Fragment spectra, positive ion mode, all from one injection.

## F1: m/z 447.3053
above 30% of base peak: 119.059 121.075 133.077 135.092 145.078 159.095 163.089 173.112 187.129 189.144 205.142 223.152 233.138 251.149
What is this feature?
Small ions: 135.092 C8H11N2+. No formula scored well. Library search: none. Observed at 3.8 min.

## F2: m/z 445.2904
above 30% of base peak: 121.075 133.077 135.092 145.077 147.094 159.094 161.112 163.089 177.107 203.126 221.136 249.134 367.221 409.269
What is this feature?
Neutral losses: 2 H2O to 409.269. Small ions: 135.092 C8H11N2+. No formula scored well. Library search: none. Observed at 4.0 min.

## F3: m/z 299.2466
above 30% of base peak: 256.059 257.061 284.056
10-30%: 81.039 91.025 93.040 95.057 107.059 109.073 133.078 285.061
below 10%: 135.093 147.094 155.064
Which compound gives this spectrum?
No formula scored well. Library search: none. Observed at 4.8 min.

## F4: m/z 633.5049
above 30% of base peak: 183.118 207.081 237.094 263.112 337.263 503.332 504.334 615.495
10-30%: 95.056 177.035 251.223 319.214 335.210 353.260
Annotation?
No formula scored well. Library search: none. Observed at 6.8 min.

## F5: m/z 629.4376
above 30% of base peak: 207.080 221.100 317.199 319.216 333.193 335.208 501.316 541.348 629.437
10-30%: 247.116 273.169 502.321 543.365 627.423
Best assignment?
No formula scored well. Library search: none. Observed at 6.5 min.

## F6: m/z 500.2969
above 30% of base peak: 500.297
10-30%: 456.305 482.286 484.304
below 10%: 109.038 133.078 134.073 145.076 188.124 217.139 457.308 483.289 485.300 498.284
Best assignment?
Neutral losses: H2O to 482.286, CO2 to 456.305. Small ions: 145.076 C9H9N2+. No formula scored well. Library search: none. Observed at 3.0 min.

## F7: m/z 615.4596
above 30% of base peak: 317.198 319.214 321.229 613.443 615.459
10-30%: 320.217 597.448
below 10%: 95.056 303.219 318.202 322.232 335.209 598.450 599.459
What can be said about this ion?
Best ion formula, uncertain: C36H64NaO6+. This spectrum alone may not be enough to confirm it. Observed at 6.7 min.

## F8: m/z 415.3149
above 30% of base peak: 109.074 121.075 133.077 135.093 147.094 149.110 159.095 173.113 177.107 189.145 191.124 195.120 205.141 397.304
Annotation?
Neutral losses: H2O to 397.304. No formula scored well. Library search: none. Observed at 5.7 min.

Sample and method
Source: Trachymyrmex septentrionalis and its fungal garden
Instrument: impact HD
Run details: latitude and longitude as deposited: 39.71 N, 74.56 W; chamber: top; extract: dichloromethane:methanol 2:1; material: fungus garden
Study: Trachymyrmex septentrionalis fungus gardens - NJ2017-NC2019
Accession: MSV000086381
